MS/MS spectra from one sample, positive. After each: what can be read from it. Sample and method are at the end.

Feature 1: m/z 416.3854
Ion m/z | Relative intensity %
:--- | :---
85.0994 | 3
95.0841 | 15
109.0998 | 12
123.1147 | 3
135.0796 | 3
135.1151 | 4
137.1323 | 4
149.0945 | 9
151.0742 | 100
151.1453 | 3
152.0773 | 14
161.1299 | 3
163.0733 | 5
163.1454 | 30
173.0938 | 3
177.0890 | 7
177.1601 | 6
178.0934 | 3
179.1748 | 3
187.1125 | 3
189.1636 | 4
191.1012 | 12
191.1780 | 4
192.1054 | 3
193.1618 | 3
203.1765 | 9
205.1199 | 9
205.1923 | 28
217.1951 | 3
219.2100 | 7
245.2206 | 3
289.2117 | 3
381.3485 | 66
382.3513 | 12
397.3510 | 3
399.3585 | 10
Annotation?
Composition C28H50NO+; not identified further. This scan alone may not settle the call. Much of the strong signal is not assigned to this ion. Eluted at 17.0 min.

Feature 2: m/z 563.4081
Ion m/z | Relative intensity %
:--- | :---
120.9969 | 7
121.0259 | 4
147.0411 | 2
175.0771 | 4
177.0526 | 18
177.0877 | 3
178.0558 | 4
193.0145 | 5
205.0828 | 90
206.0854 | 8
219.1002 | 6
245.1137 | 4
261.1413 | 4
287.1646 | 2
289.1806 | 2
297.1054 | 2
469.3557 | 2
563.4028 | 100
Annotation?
Composition C37H55O4+; not identified further. Another ion of the same compound would help confirm this. Eluted at 17.0 min.

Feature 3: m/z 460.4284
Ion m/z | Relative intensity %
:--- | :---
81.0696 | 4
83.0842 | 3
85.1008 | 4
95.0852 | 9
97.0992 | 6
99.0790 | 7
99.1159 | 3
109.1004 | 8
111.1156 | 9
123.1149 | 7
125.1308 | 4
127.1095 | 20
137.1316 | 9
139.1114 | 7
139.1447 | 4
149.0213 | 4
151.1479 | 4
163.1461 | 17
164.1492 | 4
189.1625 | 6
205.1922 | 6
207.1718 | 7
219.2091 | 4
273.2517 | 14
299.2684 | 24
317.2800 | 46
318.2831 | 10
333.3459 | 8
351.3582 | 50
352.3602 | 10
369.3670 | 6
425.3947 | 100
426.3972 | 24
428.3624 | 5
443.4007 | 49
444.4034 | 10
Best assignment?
Neutral losses: NH3 to 443.4007. Small ions: 111.1156 C8H15+, 97.0992 C7H13+. Eluted at 17.1 min.

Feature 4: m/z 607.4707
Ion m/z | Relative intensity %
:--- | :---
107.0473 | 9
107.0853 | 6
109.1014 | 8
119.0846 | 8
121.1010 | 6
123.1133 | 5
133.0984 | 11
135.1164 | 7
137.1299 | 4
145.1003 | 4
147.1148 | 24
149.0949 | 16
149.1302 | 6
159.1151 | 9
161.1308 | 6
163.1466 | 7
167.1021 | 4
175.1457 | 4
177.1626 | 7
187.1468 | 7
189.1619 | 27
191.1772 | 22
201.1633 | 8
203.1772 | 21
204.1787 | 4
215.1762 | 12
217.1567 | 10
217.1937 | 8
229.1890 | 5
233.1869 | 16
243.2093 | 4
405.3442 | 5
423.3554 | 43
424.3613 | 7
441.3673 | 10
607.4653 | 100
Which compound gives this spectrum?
Composition C40H63O4+; not identified further. Confidence 1.00. Eluted at 17.1 min.
Annotated peaks: m/z 607.4653 C40H63O4+ precursor | m/z 441.3673 C30H49O2+ | m/z 243.2093 C18H27+ | m/z 233.1869 C16H25O+ | m/z 217.1567 C15H21O+ | m/z 201.1633 C15H21+ | m/z 187.1468 C14H19+ | m/z 175.1457 C13H19+ | m/z 163.1466 C12H19+ | m/z 159.1151 C12H15+ | m/z 149.0949 C10H13O+ | m/z 147.1148 C11H15+ | m/z 145.1003 C11H13+ | m/z 135.1164 C10H15+ | m/z 119.0846 C9H11+ | m/z 109.1014 C8H13+ | m/z 107.0853 C8H11+ | m/z 107.0473 C7H7O+

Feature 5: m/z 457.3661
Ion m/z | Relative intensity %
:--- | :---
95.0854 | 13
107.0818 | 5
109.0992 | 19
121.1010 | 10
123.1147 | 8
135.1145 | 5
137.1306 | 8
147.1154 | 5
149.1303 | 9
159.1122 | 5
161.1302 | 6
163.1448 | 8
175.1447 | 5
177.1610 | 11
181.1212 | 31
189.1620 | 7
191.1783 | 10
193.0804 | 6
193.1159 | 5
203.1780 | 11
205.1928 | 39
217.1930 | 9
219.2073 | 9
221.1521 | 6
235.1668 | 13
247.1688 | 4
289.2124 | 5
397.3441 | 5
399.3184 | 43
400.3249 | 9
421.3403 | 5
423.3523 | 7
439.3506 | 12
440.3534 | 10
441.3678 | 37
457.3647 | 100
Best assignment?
Composition C30H49O3+; not identified further. Confidence 1.00. Eluted at 17.2 min.
Annotated peaks: m/z 457.3647 C30H49O3+ precursor | m/z 397.3441 C28H45O+ (C2H4O2 lost) | m/z 289.2124 C19H29O2+ | m/z 247.1688 C16H23O2+ | m/z 235.1668 C15H23O2+ | m/z 221.1521 C14H21O2+ | m/z 181.1212 C11H17O2+ | m/z 147.1154 C11H15+ | m/z 123.1147 C9H15+ | m/z 109.0992 C8H13+ | m/z 95.0854 C7H11+

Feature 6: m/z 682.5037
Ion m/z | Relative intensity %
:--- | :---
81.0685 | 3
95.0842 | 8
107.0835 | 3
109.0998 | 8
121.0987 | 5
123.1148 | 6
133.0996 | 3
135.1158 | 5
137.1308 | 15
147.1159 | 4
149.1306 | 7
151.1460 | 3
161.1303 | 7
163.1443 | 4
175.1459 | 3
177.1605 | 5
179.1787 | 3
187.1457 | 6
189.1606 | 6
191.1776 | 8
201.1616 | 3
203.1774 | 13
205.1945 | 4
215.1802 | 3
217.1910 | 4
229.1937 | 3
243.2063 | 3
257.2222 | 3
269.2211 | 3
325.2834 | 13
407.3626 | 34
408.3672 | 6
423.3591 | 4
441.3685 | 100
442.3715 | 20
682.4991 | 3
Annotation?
C42H68NO6+; most likely C42H64O6 as [M+NH4]+. No structure assigned. Confidence 0.81. Eluted at 17.2 min.
Annotated peaks: m/z 682.4991 C42H68NO6+ precursor | m/z 441.3685 C30H49O2+ | m/z 423.3591 C30H47O+ | m/z 407.3626 C30H47+ | m/z 187.1457 C14H19+ | m/z 147.1159 C11H15+ | m/z 135.1158 C10H15+ | m/z 123.1148 C9H15+ | m/z 109.0998 C8H13+ | m/z 95.0842 C7H11+

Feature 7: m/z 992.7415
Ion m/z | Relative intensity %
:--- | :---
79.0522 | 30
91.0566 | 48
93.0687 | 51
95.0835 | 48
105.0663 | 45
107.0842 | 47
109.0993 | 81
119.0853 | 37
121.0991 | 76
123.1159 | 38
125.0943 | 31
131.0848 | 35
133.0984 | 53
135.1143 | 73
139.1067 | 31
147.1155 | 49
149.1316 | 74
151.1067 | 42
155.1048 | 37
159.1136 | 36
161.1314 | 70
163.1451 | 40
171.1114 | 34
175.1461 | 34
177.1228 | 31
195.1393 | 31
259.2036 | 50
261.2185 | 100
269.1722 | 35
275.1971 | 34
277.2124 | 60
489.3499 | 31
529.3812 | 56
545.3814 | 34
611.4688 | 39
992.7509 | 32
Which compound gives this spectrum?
Best ion formula, uncertain: C57H102NO12+. Confidence 0.52. Eluted at 17.2 min.
Annotated peaks: m/z 489.3499 C37H45+ | m/z 277.2124 C18H29O2+ | m/z 275.1971 C18H27O2+ | m/z 269.1722 C15H25O4+ | m/z 261.2185 C18H29O+ | m/z 259.2036 C18H27O+ | m/z 195.1393 C12H19O2+ | m/z 175.1461 C13H19+ | m/z 155.1048 C9H15O2+ | m/z 147.1155 C11H15+ | m/z 131.0848 C10H11+ | m/z 125.0943 C8H13O+ | m/z 123.1159 C9H15+ | m/z 119.0853 C9H11+ | m/z 109.0993 C8H13+ | m/z 107.0842 C8H11+ | m/z 95.0835 C7H11+ | m/z 93.0687 C7H9+ | m/z 79.0522 C6H7+

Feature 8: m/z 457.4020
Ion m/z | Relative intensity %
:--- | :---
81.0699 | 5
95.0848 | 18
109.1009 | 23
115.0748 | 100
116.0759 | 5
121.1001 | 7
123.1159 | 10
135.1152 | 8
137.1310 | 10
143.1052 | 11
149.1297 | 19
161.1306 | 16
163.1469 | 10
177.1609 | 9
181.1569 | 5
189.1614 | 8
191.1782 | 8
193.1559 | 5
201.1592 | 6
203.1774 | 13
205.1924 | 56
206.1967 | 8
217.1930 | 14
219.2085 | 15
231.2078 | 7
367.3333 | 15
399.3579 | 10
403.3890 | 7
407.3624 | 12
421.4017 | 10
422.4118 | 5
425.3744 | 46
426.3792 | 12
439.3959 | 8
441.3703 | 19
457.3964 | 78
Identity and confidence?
Neutral losses: CH4O to 425.3744. Candidate ion formulas, none certain: C31H53O2+ (score 0.66, explains 91%). Under C31H53O2+: main product ions: 441.3703 C30H49O2+, 439.3959 C31H51O+, 425.3744 C30H49O+, 407.3624 C30H47+, 403.3890 C28H51O+, 399.3579 C28H47O+, 367.3333 C27H43+, 231.2078 C17H27+, 219.2085 C16H27+, 181.1569 C12H21O+, 163.1469 C12H19+, 143.1052 C8H15O2+, 135.1152 C10H15+, 123.1159 C9H15+, 115.0748 C6H11O2+, 109.1009 C8H13+, 95.0848 C7H11+, 81.0699 C6H9+. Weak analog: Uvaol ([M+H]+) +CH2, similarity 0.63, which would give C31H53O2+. Eluted at 17.3 min.

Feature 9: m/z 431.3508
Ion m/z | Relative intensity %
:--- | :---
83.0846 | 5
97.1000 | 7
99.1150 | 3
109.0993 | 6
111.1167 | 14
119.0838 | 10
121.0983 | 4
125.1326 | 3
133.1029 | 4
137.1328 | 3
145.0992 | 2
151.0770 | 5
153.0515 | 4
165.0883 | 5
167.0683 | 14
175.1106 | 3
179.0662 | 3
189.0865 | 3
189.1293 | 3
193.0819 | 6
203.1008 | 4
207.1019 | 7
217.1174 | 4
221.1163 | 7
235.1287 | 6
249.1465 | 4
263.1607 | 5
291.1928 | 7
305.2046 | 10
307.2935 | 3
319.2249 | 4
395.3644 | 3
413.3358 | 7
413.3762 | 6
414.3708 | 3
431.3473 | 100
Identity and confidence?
Small ions: 125.1326 C9H17+, 111.1167 C8H15+, 99.1150 C7H15+, 97.1000 C7H13+, 83.0846 C6H11+. Candidate ion formulas, none certain: C23H47N2O5+ (score 0.49, explains 87%). Eluted at 17.3 min.

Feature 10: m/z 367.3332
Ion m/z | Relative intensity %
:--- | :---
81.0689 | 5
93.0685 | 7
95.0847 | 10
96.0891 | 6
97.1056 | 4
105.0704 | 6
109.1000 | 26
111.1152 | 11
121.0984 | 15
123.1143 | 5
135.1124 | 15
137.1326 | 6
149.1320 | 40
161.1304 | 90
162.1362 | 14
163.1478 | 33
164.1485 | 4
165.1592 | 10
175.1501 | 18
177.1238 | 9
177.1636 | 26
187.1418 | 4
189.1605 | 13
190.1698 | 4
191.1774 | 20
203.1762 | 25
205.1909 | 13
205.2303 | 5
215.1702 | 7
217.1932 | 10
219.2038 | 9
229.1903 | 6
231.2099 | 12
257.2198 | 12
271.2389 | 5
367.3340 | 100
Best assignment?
Small ions: 111.1152 C8H15+. Candidate ion formulas, none certain: C27H43+ (score 0.23, explains 57%). Eluted at 17.3 min.

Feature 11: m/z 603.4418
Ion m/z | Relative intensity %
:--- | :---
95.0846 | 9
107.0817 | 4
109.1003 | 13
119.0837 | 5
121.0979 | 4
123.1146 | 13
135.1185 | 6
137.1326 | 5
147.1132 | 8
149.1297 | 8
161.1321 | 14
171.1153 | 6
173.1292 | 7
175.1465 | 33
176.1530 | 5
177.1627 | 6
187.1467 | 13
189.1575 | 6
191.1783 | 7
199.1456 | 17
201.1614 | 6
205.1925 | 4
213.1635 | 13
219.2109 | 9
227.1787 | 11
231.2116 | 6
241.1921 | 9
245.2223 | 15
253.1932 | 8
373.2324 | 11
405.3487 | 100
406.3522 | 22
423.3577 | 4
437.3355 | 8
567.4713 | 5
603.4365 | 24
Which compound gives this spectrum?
Best ion formula, uncertain: C38H60NaO4+. Another ion of the same compound would help confirm this. Confidence 0.60. Eluted at 17.3 min.
Annotated peaks: m/z 603.4365 C38H60NaO4+ precursor | m/z 231.2116 C17H27+ | m/z 219.2109 C16H27+

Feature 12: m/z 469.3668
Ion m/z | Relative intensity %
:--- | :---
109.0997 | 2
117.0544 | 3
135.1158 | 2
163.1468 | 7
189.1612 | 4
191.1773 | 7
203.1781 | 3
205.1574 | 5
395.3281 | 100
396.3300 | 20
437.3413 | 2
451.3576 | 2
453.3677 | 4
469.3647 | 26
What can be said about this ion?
Best ion formula, uncertain: C31H49O3+. Confidence 0.80. Eluted at 17.4 min.
Annotated peaks: m/z 469.3647 C31H49O3+ precursor | m/z 395.3281 C28H43O+ (C3H6O2 lost) | m/z 205.1574 C14H21O+ | m/z 163.1468 C12H19+
Possible structures for C31H48O3 [M+H]+ (probability): 0.13 CCOC(=O)C1C=C2C3=CCC4C5(C)CCC(O)C(C)(C)C5CCC4(C)C3(C)CCC2(C)CC1 | 0.87 not listed

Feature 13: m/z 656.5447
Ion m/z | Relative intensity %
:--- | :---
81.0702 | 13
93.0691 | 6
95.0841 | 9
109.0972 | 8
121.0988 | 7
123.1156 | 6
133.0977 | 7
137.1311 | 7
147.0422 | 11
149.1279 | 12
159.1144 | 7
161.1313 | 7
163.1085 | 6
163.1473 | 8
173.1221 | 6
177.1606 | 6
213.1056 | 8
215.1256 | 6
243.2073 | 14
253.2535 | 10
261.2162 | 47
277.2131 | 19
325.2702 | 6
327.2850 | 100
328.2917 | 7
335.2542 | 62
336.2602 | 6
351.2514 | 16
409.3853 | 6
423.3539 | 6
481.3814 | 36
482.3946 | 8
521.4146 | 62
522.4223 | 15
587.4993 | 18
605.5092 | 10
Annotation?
Best ion formula, uncertain: C38H74NO7+. Eluted at 17.4 min.
Annotated peaks: m/z 351.2514 C21H35O4+ | m/z 335.2542 C21H35O3+ | m/z 327.2850 C20H39O3+ | m/z 325.2702 C20H37O3+ | m/z 277.2131 C18H29O2+ | m/z 253.2535 C17H33O+ | m/z 215.1256 C11H19O4+ | m/z 163.1473 C12H19+ | m/z 147.0422 C9H7O2+ | m/z 123.1156 C9H15+ | m/z 95.0841 C7H11+ | m/z 93.0691 C7H9+ | m/z 81.0702 C6H9+

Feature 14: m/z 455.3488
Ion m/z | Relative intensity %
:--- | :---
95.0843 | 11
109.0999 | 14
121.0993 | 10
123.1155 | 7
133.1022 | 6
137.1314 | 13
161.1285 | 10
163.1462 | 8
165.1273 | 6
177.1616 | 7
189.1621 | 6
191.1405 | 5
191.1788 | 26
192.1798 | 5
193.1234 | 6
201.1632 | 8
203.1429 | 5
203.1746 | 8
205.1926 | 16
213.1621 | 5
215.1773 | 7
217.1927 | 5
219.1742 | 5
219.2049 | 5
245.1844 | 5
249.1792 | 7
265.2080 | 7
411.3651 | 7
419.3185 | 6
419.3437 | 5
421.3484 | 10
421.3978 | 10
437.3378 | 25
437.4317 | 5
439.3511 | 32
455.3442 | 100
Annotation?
Neutral losses: H2O to 437.3378. Candidate ion formulas, none certain: C25H47N2O5+ (score 0.86, explains 83%); C28H48NaO3+ (score 0.13, explains 83%). If right, neutral C25H46N2O5, [M+H]+. Under C25H47N2O5+: fragments: 437.3378 C25H45N2O4+, 249.1792 C11H25N2O4+, 245.1844 C12H25N2O3+, 219.2049 C11H27N2O2+, 219.1742 C15H23O+, 213.1621 C16H21+, 203.1429 C14H19O+, 201.1632 C15H21+, 193.1234 C12H17O2+, 165.1273 C11H17O+, 163.1462 C12H19+, 123.1155 C9H15+, 109.0999 C8H13+, 95.0843 C7H11+. Eluted at 17.4 min.

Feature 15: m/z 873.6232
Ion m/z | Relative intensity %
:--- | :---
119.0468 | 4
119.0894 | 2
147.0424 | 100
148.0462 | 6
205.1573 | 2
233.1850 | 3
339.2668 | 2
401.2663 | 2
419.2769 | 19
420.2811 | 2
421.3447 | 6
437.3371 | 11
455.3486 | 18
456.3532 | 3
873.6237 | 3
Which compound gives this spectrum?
Best ion formula, uncertain: C55H85O8+. Confidence 0.57. Eluted at 17.5 min.
Annotated peaks: m/z 873.6237 C55H85O8+ precursor | m/z 455.3486 C30H47O3+ | m/z 437.3371 C30H45O2+ | m/z 421.3447 C30H45O+ | m/z 147.0424 C9H7O2+

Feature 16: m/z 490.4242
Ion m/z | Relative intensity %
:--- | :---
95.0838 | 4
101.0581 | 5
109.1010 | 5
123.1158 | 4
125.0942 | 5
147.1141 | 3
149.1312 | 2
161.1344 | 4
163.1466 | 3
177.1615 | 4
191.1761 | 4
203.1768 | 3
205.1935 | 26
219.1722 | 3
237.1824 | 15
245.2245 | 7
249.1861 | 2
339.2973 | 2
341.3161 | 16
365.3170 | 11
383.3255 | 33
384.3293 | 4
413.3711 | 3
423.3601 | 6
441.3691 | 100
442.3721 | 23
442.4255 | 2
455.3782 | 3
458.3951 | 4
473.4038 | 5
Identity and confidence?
Best ion formula, uncertain: C31H56NO3+. Confidence 0.57. Eluted at 17.5 min.
Annotated peaks: m/z 458.3951 C30H52NO2+ (CH4O lost) | m/z 441.3691 C30H49O2+ (CH7NO lost) | m/z 423.3601 C30H47O+ (CH9NO2 lost) | m/z 341.3161 C25H41+ | m/z 245.2245 C18H29+ | m/z 237.1824 C15H25O2+ | m/z 125.0942 C8H13O+ | m/z 109.1010 C8H13+ | m/z 101.0581 C5H9O2+

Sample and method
Organism or sample type: Euphorbia platyclada
MS platform: Maxis II q-TOF
Preparation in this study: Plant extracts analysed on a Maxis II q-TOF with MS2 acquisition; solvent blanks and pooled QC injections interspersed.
Study: Various plant parts
